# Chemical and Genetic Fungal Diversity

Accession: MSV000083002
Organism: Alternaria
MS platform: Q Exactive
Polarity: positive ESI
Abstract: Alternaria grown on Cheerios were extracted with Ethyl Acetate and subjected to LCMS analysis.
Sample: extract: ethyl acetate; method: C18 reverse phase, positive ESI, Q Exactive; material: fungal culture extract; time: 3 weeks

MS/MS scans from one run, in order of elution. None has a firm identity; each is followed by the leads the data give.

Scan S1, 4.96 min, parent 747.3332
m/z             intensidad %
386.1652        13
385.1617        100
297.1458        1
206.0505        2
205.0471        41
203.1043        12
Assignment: Formula candidates: C40H52NaO12+ (score 0.15, explains 94%).

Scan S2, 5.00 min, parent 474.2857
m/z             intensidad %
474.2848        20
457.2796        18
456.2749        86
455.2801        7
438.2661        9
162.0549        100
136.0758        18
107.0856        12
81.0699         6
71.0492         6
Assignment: C27H40NO6+; most likely C27H39NO6 as [M+H]+. No structure assigned. Estimated probability 0.74.
Peaks: 71.0492 C4H7O+ | 81.0699 C6H9+ | 107.0856 C8H11+ | 136.0758 C8H10NO+ | 162.0549 C9H8NO2+ | 456.2749 C27H38NO5+ | 474.2848 C27H40NO6+ (precursor)

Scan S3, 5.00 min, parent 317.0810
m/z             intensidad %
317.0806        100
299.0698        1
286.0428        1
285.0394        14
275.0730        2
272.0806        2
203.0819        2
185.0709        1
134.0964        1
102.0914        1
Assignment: Mass differences fit H2O to 299.0698. Fragments with one fitting formula: 134.0964 C9H12N+, 102.0914 C5H12NO+.

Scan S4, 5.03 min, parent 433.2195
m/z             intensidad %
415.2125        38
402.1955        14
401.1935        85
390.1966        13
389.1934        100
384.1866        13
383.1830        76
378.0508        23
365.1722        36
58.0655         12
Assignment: C22H34NaO7+; most likely C22H34O7 as [M+Na]+. No structure assigned. Estimated probability 0.85.
Peaks: 389.1934 C20H30NaO6+ | 401.1935 C21H30NaO6+

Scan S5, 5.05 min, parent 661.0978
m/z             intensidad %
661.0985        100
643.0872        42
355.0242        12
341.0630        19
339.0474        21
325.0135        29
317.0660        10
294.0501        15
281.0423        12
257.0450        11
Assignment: C31H26NaO13S+; most likely C31H26O13S as [M+Na]+. No structure assigned. Another ion of the same compound would help confirm this. Estimated probability 0.71.
Peaks: 643.0872 C31H24NaO12S+ | 661.0985 C31H26NaO13S+ (precursor)

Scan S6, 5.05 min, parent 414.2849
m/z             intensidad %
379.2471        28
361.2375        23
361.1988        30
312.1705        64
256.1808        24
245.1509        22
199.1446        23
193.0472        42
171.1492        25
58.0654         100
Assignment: Tentative composition C22H40NO6+. Estimated probability 0.76.
Peaks: 361.2375 C22H33O4+ | 379.2471 C22H35O5+

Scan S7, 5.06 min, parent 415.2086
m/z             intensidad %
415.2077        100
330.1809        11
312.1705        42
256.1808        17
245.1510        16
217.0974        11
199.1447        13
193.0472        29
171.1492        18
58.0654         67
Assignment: C22H32NaO6+; most likely C22H32O6 as [M+Na]+. No structure assigned.

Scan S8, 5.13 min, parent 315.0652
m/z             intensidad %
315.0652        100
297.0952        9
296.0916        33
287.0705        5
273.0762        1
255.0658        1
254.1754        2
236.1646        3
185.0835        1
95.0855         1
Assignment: Tentative composition C20H11O4+. May be an in-source fragment.

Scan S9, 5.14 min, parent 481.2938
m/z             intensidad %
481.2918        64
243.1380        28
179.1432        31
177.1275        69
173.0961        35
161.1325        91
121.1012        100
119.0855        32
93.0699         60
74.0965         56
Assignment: Fragments with one fitting formula: 161.1325 C12H17+, 119.0855 C9H11+, 93.0699 C7H9+, 74.0965 C4H12N+. Formula candidates: C22H45N2O7S+ (score 0.13, explains 100%).

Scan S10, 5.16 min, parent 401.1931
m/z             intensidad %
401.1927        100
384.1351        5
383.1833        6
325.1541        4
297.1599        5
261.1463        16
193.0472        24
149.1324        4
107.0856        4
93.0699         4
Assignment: Tentative composition C21H30NaO6+. Estimated probability 0.88.
Peaks: 93.0699 C7H9+ | 107.0856 C8H11+ | 149.1324 C11H17+ | 193.0472 C8H10NaO4+ | 261.1463 C14H22NaO3+ | 383.1833 C21H28NaO5+ | 401.1927 C21H30NaO6+ (precursor)

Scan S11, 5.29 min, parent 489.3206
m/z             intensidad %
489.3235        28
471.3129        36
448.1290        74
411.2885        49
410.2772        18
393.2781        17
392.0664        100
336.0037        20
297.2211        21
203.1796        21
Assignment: Tentative composition C29H45O6+. Much of the strong signal is not assigned to this ion.

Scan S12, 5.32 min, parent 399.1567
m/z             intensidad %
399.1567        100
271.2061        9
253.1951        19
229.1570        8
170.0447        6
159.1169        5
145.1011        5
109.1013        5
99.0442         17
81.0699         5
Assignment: Tentative composition C21H28KO5+. Estimated probability 0.60.
Peaks: 81.0699 C6H9+ | 99.0442 C5H7O2+ | 109.1013 C8H13+ | 145.1011 C11H13+ | 159.1169 C12H15+ | 253.1951 C19H25+ | 271.2061 C19H27O+ | 399.1567 C21H28KO5+ (precursor)

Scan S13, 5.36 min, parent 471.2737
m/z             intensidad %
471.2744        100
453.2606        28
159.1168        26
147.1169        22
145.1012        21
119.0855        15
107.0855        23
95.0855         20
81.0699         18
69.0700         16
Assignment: Ion formula C28H39O6+; adduct and structure open. Estimated probability 0.99.
Peaks: 69.0700 C5H9+ | 81.0699 C6H9+ | 95.0855 C7H11+ | 107.0855 C8H11+ | 119.0855 C9H11+ | 145.1012 C11H13+ | 147.1169 C11H15+ | 159.1168 C12H15+ | 471.2744 C28H39O6+ (precursor)

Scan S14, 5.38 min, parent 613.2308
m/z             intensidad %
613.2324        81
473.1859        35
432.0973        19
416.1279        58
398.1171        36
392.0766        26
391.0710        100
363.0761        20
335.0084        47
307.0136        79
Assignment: Formula candidates: C36H34N2NaO6+ (score 0.09, explains 100%).

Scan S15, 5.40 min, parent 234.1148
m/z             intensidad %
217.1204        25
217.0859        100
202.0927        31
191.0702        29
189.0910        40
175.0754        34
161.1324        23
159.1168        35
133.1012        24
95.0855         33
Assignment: Fragments with one fitting formula: 95.0855 C7H11+.

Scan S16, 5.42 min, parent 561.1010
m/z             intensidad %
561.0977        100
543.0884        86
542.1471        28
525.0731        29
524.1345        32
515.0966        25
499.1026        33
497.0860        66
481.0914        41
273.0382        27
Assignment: Mass differences fit CH2O2 to 515.0966, CH2O2 + H2O to 497.0860.

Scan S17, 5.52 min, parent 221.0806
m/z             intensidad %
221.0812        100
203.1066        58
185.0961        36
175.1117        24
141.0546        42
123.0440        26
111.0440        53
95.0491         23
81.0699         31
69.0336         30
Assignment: Ion formula C12H13O4+; adduct and structure open. Estimated probability 0.98.
Peaks: 69.0336 C4H5O+ | 81.0699 C6H9+ | 95.0491 C6H7O+ | 111.0440 C6H7O2+ | 123.0440 C7H7O2+ | 141.0546 C7H9O3+ | 221.0812 C12H13O4+ (precursor)

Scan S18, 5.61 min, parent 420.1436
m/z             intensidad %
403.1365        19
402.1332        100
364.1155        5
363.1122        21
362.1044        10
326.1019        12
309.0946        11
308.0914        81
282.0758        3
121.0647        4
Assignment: C24H22NO6+; most likely C24H21NO6 as [M+H]+. No structure assigned. Estimated probability 0.85.
Peaks: 121.0647 C8H9O+ | 308.0914 C18H14NO4+ | 326.1019 C18H16NO5+ | 402.1332 C24H20NO5+

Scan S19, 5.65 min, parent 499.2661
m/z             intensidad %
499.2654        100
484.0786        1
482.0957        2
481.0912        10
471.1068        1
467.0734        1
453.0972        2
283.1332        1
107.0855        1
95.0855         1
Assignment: Tentative composition C27H40NaO7+. This scan alone may not settle the call.

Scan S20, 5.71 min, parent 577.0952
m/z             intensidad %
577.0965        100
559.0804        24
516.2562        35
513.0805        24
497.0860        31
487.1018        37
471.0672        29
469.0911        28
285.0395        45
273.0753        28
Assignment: Tentative composition C29H21O13+. This scan alone may not settle the call. Estimated probability 0.62.
Peaks: 273.0753 C15H13O5+ | 285.0395 C15H9O6+ | 469.0911 C27H17O8+ | 487.1018 C27H19O9+ | 497.0860 C28H17O9+ | 513.0805 C28H17O10+ | 577.0965 C29H21O13+ (precursor)

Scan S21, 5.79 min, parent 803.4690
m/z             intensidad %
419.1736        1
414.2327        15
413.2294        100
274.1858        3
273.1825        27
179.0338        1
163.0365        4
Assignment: Tentative composition C46H68NaO10+. Estimated probability 0.67.
Peaks: 273.1825 C16H26NaO2+ | 413.2294 C23H34NaO5+

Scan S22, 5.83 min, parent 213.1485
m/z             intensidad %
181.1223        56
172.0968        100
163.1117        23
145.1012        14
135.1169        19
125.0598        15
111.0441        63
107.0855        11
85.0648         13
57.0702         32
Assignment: C12H21O3+; most likely C12H20O3 as [M+H]+. No structure assigned. Estimated probability 0.95.
Peaks: 57.0702 C4H9+ | 85.0648 C5H9O+ | 107.0855 C8H11+ | 111.0441 C6H7O2+ | 125.0598 C7H9O2+ | 135.1169 C10H15+ | 145.1012 C11H13+ | 163.1117 C11H15O+ | 181.1223 C11H17O2+

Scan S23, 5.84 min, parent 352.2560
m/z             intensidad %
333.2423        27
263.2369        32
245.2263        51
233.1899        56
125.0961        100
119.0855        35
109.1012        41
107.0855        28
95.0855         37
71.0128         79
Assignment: Fragments with one fitting formula: 125.0961 C8H13O+, 119.0855 C9H11+, 109.1012 C8H13+, 107.0855 C8H11+, 95.0855 C7H11+, 71.0128 C3H3O2+.

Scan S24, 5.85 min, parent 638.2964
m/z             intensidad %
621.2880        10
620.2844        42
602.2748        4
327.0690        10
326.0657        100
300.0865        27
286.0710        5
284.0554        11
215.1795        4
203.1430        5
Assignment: C35H44NO10+; most likely C35H43NO10 as [M+H]+. No structure assigned. Estimated probability 0.86.
Peaks: 203.1430 C14H19O+ | 215.1795 C16H23+ | 284.0554 C15H10NO5+ | 286.0710 C15H12NO5+ | 300.0865 C16H14NO5+ | 326.0657 C17H12NO6+ | 602.2748 C35H40NO8+ | 620.2844 C35H42NO9+

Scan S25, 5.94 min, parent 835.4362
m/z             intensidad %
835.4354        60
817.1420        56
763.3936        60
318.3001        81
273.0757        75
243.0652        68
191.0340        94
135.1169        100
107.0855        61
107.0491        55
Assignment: Fragments with one fitting formula: 135.1169 C10H15+, 107.0855 C8H11+, 107.0491 C7H7O+.

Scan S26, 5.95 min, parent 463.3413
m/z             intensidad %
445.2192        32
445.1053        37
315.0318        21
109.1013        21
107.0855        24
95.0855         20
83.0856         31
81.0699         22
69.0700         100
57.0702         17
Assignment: Tentative composition C28H47O5+. Another ion of the same compound would help confirm this. Estimated probability 0.53.
Peaks: 57.0702 C4H9+ | 69.0700 C5H9+ | 81.0699 C6H9+ | 83.0856 C6H11+ | 95.0855 C7H11+ | 107.0855 C8H11+ | 109.1013 C8H13+

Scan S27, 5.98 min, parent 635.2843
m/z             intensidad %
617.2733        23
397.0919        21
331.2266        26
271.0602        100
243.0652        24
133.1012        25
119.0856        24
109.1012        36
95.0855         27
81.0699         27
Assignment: Mass differences fit H2O to 617.2733. Formula candidates: C36H43O10+ (score 0.86, explains 100%). Top candidate: [M+H]+ of C36H42O10. If C36H43O10+: assigned ions: 617.2733 C36H41O9+, 397.0919 C21H17O8+, 331.2266 C21H31O3+, 271.0602 C15H11O5+, 243.0652 C14H11O4+, 133.1012 C10H13+, 119.0856 C9H11+, 109.1012 C8H13+, 95.0855 C7H11+, 81.0699 C6H9+.

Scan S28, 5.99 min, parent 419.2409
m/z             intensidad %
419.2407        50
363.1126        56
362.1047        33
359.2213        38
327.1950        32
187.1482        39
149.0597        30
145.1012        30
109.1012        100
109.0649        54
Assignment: Fragments with one fitting formula: 145.1012 C11H13+, 109.1012 C8H13+, 109.0649 C7H9O+.

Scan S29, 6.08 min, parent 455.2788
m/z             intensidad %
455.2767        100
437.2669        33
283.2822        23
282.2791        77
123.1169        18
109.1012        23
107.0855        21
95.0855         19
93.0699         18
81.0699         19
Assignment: Ion formula C28H39O5+; adduct and structure open. Estimated probability 1.00.
Peaks: 81.0699 C6H9+ | 93.0699 C7H9+ | 95.0855 C7H11+ | 107.0855 C8H11+ | 109.1012 C8H13+ | 123.1169 C9H15+ | 455.2767 C28H39O5+ (precursor)

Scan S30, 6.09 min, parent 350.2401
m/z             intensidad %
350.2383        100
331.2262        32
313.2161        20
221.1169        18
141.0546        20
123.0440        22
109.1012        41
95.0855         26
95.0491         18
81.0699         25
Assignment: Tentative composition C21H33O4+. The selected precursor is its M+1 isotope peak. Estimated probability 0.62.

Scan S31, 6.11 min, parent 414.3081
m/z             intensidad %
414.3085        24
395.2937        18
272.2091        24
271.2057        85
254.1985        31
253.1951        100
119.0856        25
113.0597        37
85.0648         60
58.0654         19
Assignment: Fragments with one fitting formula: 119.0856 C9H11+, 113.0597 C6H9O2+, 85.0648 C5H9O+, 58.0654 C3H8N+.

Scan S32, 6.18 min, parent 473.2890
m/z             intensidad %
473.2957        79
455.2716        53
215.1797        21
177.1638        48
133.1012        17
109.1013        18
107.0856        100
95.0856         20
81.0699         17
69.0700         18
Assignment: Fragments with one fitting formula: 133.1012 C10H13+, 109.1013 C8H13+, 107.0856 C8H11+, 95.0856 C7H11+, 81.0699 C6H9+, 69.0700 C5H9+.

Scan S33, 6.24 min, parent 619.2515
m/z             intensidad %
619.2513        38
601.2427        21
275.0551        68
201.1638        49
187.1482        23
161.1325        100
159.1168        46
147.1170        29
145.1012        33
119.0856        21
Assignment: Formula candidates: C35H39O10+ (score 0.60, explains 96%); C33H40NaO10+ (score 0.35, explains 96%). Top candidate: [M+H]+ of C35H38O10. If C35H39O10+: fragments: 601.2427 C35H37O9+, 275.0551 C14H11O6+, 201.1638 C15H21+, 187.1482 C14H19+, 161.1325 C12H17+, 159.1168 C12H15+, 147.1170 C11H15+, 145.1012 C11H13+, 119.0856 C9H11+.

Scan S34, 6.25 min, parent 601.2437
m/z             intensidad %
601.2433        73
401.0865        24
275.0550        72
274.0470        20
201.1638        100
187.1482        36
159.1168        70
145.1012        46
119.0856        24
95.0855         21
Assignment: Formula candidates: C35H37O9+ (score 0.84, explains 100%). Top candidate: [M+H]+ of C35H36O9. If C35H37O9+: peaks explained: 401.0865 C20H17O9+, 275.0550 C14H11O6+, 201.1638 C15H21+, 187.1482 C14H19+, 159.1168 C12H15+, 145.1012 C11H13+, 119.0856 C9H11+, 95.0855 C7H11+.
